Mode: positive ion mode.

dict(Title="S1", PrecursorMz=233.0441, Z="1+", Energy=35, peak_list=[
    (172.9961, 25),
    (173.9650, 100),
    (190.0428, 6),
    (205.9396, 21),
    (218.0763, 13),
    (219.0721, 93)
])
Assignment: Reads as inorganic or metal-containing ion. This scan alone may not settle the call. (p = 0.78). RT 5153 s.

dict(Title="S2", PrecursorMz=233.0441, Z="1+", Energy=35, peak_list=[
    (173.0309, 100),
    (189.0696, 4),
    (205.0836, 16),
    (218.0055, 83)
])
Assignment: Reads as inorganic or metal-containing ion. This scan alone may not settle the call. (p = 0.78). RT 5169 s.

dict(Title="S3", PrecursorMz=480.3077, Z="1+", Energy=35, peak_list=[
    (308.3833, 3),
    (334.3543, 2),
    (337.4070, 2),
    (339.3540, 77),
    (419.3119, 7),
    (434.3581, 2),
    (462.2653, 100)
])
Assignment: Composition C23H47NO7P+; not identified further. This scan alone may not settle the call. Much of the strong signal is not assigned to this ion. RT 5170 s.

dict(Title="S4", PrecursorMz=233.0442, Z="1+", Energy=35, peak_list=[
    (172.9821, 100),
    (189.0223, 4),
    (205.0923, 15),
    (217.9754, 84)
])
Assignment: Reads as inorganic or metal-containing ion. (p = 0.65). RT 5174 s.

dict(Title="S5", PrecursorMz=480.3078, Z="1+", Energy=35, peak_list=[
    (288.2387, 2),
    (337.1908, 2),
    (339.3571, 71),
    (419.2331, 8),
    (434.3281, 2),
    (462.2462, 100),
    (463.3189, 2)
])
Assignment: Composition C23H47NO7P+; not identified further. This scan alone may not settle the call. Much of the strong signal is not assigned to this ion. RT 5174 s.

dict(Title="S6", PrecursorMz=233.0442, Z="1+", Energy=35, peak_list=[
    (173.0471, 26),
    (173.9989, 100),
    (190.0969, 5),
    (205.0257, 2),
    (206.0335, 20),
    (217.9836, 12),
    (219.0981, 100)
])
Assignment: Reads as inorganic or metal-containing ion. This scan alone may not settle the call. (p = 0.78). RT 5179 s.

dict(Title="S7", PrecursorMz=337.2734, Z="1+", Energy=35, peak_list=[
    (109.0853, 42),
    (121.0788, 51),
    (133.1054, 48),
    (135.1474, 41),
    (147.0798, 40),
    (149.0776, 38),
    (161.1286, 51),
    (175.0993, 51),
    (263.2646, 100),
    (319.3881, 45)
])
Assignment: Tentative composition C21H37O3+. Much of the strong signal is not assigned to this ion. RT 5183 s.

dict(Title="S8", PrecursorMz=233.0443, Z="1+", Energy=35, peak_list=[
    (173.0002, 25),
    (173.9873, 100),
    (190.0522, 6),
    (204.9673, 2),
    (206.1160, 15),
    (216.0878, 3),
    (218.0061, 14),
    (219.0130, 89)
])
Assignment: Reads as inorganic or metal-containing ion. This scan alone may not settle the call. (p = 0.78). RT 5184 s.

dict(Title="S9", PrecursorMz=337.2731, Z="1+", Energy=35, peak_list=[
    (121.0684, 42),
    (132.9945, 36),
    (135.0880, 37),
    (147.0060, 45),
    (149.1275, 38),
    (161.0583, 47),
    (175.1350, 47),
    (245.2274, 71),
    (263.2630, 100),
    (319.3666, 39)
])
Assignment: Tentative composition C21H37O3+. This scan alone may not settle the call. Much of the strong signal is not assigned to this ion. RT 5188 s.

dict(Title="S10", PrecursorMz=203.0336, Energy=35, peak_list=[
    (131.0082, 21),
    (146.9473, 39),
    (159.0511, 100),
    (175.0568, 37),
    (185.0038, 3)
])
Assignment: Tentative composition C11H7O4+. This scan alone may not settle the call. Much of the strong signal is not assigned to this ion. RT 5189 s.

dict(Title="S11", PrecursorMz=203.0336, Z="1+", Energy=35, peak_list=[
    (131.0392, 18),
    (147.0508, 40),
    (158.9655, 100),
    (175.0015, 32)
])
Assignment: Tentative composition C11H7O4+. This scan alone may not settle the call. Much of the strong signal is not assigned to this ion. RT 5194 s.

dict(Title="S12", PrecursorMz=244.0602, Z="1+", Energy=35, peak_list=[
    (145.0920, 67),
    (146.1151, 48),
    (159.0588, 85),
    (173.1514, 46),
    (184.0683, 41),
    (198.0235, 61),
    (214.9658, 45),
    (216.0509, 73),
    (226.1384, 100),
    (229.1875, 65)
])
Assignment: Tentative composition C13H10NO4+. Another ion of the same compound would help confirm this. Much of the strong signal is not assigned to this ion. RT 5199 s.

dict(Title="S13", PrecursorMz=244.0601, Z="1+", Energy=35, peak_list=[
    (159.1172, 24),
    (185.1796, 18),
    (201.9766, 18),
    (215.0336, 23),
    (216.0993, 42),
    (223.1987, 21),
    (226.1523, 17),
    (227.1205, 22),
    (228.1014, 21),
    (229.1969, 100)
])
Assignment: Tentative composition C13H10NO4+. Another ion of the same compound would help confirm this. Much of the strong signal is not assigned to this ion. RT 5202 s.

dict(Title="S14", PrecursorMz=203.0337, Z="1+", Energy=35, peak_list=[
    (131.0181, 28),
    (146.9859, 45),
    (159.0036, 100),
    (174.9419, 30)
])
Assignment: Tentative composition C11H7O4+. This scan alone may not settle the call. Much of the strong signal is not assigned to this ion. RT 5224 s.

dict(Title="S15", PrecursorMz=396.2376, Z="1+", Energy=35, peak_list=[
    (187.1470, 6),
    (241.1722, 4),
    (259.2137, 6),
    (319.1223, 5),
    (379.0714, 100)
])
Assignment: Tentative composition C21H34NO6+. Another ion of the same compound would help confirm this. Much of the strong signal is not assigned to this ion. RT 5246 s.

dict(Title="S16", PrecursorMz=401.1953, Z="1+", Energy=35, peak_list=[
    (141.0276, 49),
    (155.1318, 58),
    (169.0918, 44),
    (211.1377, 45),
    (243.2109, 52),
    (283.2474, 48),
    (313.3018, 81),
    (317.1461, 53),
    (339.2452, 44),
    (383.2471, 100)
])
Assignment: Not annotated. RT 5260 s.

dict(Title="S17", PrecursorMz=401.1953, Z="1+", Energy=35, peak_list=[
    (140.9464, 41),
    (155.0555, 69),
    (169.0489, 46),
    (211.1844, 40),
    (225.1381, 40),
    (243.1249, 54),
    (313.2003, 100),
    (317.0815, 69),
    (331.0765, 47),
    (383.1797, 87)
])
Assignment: Tentative composition C23H29O6+. Much of the strong signal is not assigned to this ion. RT 5260 s.

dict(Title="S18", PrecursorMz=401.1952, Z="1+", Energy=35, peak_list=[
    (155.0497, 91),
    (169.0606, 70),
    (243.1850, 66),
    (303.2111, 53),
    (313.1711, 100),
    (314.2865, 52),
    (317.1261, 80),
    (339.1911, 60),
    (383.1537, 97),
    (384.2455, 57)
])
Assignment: Low-mass fragments fit 169.0606 C7H9N2O3+. RT 5269 s.

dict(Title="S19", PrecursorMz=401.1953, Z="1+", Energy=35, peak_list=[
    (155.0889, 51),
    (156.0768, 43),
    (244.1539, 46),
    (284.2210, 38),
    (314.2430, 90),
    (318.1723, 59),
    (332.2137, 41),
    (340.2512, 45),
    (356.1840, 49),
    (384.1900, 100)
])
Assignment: Low-mass fragments fit 156.0768 C6H10N3O2+. RT 5282 s.

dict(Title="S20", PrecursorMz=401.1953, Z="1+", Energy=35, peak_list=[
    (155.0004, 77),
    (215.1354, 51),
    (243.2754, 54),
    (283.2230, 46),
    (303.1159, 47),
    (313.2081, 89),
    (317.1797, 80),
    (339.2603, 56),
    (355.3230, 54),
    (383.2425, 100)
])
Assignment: Not annotated. RT 5287 s.

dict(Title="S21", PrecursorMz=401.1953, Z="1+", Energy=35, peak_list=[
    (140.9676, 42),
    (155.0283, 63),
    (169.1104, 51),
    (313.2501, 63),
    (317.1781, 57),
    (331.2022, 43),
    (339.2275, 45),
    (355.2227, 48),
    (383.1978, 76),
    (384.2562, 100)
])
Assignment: No annotation. RT 5298 s.

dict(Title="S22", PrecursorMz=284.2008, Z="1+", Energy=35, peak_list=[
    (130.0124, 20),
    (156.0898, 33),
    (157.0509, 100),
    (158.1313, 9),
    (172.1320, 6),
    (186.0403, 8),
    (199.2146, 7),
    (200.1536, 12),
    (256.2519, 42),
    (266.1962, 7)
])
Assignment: Tentative composition C19H26NO+. This scan alone may not settle the call. Much of the strong signal is not assigned to this ion. RT 5302 s.

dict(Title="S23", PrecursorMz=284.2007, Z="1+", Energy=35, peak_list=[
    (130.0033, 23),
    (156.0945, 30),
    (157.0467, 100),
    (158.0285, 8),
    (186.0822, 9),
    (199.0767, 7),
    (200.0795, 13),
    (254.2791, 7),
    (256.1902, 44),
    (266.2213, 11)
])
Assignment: Tentative composition C19H26NO+. This scan alone may not settle the call. Much of the strong signal is not assigned to this ion. RT 5311 s.

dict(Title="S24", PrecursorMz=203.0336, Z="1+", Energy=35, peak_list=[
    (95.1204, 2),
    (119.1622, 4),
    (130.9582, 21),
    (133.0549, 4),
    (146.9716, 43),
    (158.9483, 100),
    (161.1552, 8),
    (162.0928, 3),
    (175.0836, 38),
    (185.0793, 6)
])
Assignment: Reads as inorganic or metal-containing ion. (p = 0.80). RT 5312 s.

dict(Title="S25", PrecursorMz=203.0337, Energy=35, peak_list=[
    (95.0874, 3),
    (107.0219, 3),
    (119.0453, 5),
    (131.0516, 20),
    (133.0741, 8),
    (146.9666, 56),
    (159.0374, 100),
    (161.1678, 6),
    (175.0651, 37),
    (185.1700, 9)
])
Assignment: Reads as inorganic or metal-containing ion. This scan alone may not settle the call. (p = 0.78). RT 5322 s.

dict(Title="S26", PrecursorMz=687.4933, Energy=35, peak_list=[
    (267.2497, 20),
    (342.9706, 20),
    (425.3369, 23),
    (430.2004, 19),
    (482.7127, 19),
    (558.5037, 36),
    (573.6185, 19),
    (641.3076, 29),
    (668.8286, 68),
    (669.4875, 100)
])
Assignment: Tentative composition C40H67N2O7+. Much of the strong signal is not assigned to this ion. RT 5328 s.

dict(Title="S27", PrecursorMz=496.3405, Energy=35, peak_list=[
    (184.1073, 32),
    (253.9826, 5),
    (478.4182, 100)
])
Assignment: Tentative composition C24H51NO7P+. This scan alone may not settle the call. Much of the strong signal is not assigned to this ion. RT 5328 s.

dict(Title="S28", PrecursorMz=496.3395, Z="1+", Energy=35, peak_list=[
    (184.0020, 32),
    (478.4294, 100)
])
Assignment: Tentative composition C24H51NO7P+. This scan alone may not settle the call. Much of the strong signal is not assigned to this ion. RT 5332 s.

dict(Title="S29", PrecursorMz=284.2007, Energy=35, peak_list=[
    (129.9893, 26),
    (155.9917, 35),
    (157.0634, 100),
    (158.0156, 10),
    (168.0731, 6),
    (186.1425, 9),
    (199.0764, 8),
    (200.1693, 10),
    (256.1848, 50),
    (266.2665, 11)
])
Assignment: Tentative composition C19H26NO+. This scan alone may not settle the call. Much of the strong signal is not assigned to this ion. RT 5332 s.

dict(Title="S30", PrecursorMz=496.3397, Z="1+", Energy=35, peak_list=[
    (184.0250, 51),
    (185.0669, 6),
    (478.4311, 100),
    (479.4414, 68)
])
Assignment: Tentative composition C24H51NO7P+. This scan alone may not settle the call. Much of the strong signal is not assigned to this ion. RT 5342 s.

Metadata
Listed for the study as a whole: Petroselinum crispum, blank sample
Acquired on: LTQ-FT (Thermo Fisher Scientific)
Run details: tissue: root; treatment: cultivation shelf grown, 34S labeled; cultivar: Paramount
Title: LC-MS analysis of parsley
